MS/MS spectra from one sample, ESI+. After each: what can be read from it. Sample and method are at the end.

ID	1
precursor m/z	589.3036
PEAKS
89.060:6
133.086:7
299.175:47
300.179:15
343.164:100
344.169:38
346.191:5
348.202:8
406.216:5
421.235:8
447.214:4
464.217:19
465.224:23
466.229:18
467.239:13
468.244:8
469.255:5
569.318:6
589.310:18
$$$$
Tentative composition C33H41N4O6+. This scan alone may not settle the call. Estimated probability 0.63. It comes off at 4.2 min.
Ranked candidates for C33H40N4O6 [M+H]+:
- 0.27 C=CC1=C(C)C(CC2=NC(=Cc3[nH]c(CC4NC(=O)C(C)=C4CC)c(C)c3CCC(=O)O)C(CCC(=O)O)=C2C)NC1=O
- 0.73 none of these
Assigned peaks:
- 299.175 C18H23N2O2+
- 343.164 C19H23N2O4+
- 346.191 C22H24N3O+
- 406.216 C29H28NO+ (loss of C4H13N3O5)
- 421.235 C27H33O4+ (loss of C6H8N4O2)
- 447.214 C28H31O5+ (loss of C5H10N4O)
- 464.217 C26H30N3O5+ (loss of C7H11NO)
- 467.239 C26H33N3O5+•

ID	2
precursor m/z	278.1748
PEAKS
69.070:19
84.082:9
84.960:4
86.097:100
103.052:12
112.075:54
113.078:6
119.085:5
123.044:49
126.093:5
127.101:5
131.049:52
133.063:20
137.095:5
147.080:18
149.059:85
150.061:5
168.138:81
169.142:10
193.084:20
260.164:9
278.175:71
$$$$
[M+H]+ of C16H23NO3, probably O=C(CCCCc1ccc(O)c(O)c1)N1CCCCC1. Class: Piperidines. Estimated probability 0.75. It comes off at 4.3 min.
Ranked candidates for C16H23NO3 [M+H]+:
- 0.75 O=C(CCCCc1ccc(O)c(O)c1)N1CCCCC1
- 0.25 none of these
Assigned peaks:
- 69.070 C5H9+
- 86.097 C5H12N+ (loss of C11H12O3)
- 112.075 C6H10NO+ (loss of C10H14O2)
- 119.085 C9H11+ (loss of C7H13NO3)
- 123.044 C7H7O2+ (loss of C9H17NO)
- 131.049 C9H7O+ (loss of C7H17NO2)
- 137.095 C9H13O+ (loss of C7H11NO2)
- 147.080 C10H11O+ (loss of C6H13NO2)
- 149.059 C9H9O2+ (loss of C7H15NO)
- 168.138 C10H18NO+ (loss of C6H6O2)
- 260.164 C16H22NO2+ (loss of H2O)
- 278.175 C16H24NO3+ (precursor)

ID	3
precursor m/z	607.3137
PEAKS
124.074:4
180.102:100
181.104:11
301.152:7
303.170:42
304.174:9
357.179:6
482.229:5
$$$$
Ion C33H43N4O7+, likely [M+H]+ of C33H42N4O7; structure open. Class: Tetrapyrroles and derivatives. Estimated probability 0.89. It comes off at 4.3 min.
Assigned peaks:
- 124.074 C7H10NO+
- 180.102 C10H14NO2+
- 303.170 C17H23N2O3+
- 357.179 C20H25N2O4+
- 482.229 C31H32NO4+ (loss of C2H11N3O3)

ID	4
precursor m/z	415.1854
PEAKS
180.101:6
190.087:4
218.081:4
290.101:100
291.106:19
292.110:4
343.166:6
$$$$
Tentative composition C22H27N2O6+. Estimated probability 0.50. It comes off at 4.3 min.
Assigned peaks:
- 180.101 C10H14NO2+
- 218.081 C12H12NO3+ (loss of C10H15NO3)
- 290.101 C15H16NO5+ (loss of C7H11NO)

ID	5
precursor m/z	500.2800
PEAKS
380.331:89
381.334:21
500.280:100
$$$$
Tentative composition C27H43NNaO4S+. It comes off at 4.4 min.

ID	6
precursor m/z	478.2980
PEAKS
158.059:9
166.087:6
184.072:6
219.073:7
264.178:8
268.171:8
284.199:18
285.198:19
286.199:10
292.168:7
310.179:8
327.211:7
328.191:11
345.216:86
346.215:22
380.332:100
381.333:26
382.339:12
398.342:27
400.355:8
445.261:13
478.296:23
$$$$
Tentative composition C27H44NO4S+. This scan alone may not settle the call. It comes off at 4.4 min.

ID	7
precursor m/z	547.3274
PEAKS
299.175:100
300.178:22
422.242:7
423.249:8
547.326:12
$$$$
Ion C32H43N4O4+, likely [M+H]+ of C32H42N4O4; structure open. Estimated probability 0.80. It comes off at 4.5 min.
Assigned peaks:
- 299.175 C18H23N2O2+
- 422.242 C25H32N3O3+ (loss of C7H11NO)
- 547.326 C32H43N4O4+ (precursor)

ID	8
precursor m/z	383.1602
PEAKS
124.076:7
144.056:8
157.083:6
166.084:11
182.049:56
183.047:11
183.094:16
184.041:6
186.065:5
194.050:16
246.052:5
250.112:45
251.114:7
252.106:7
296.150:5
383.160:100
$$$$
Tentative composition C22H19N6O+. This scan alone may not settle the call. It comes off at 4.5 min.

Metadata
Source: Homo sapiens
Mass spectrometer: maXis
Preparation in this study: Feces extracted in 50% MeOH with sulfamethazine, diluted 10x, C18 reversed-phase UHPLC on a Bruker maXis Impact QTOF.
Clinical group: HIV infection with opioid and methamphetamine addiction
Extract: 50% methanol
Method: C18 RP-UHPLC, Bruker maXis Impact
Treatment: no buffer
Material: feces
Data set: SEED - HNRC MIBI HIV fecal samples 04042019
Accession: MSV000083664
